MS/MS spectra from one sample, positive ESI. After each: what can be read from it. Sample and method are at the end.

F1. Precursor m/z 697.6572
100.114|0.07 105.070|0.12 [C8H9+] 122.093|0.03 386.339|1.00 [C26H44NO+] 403.362|0.12 414.374|0.81 [C28H48NO+] 431.395|0.29 638.617|0.07 697.658|0.29 [precursor]
What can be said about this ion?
C46H85N2O2+; most likely C46H84N2O2 as [M+H]+. No structure assigned. This scan alone may not settle the call. RT 785 s.
Chance of each structure for C46H84N2O2 [M+H]+: 0.12 CCCCCCCCCCCCCCCCCCCC(=O)NCc1cccc(CNC(=O)CCCCCCCCCCCCCCCCC)c1 (in silico); 0.88 something else

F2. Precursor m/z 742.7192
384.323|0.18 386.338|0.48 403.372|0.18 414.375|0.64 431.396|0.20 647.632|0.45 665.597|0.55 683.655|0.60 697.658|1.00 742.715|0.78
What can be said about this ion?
Mass differences fit C2H7N to 697.658. Formula candidates: C48H92N3O2+ 0.55. Assuming C48H92N3O2+: fragments: 697.658 C46H85N2O2+, 431.396 C28H51N2O+, 414.375 C28H48NO+, 384.323 C26H42NO+. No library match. RT 788 s.

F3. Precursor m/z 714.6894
105.071|0.06 [C8H9+] 386.342|0.56 [C26H44NO+] 403.368|0.23 [C26H47N2O+] 414.374|0.45 [C28H48NO+] 415.382|0.03 431.400|0.16 [C28H51N2O+] 669.631|0.15 [C44H81N2O2+ (loss of C2H7N)] 696.652|0.13 [C46H84N2O2+•] 697.660|1.00 [C46H85N2O2+ (loss of NH3)] 714.682|0.15 [precursor]
Which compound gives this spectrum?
C46H88N3O2+; most likely C46H84N2O2 as [M+NH4]+. No structure assigned. RT 789 s.
Chance of each structure for C46H84N2O2 [M+NH4]+: 0.16 CCCCCCCCCCCCCCCCCCCC(=O)NCc1cccc(CNC(=O)CCCCCCCCCCCCCCCCC)c1 (in silico); 0.84 something else

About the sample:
Source given for the study: unidentified soil organisms
MS platform: TripleTOF 5600
Sample: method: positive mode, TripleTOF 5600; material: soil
Dataset: Nitrogen deposition soil samples
Tags: untargeted soil metabolomics
Repository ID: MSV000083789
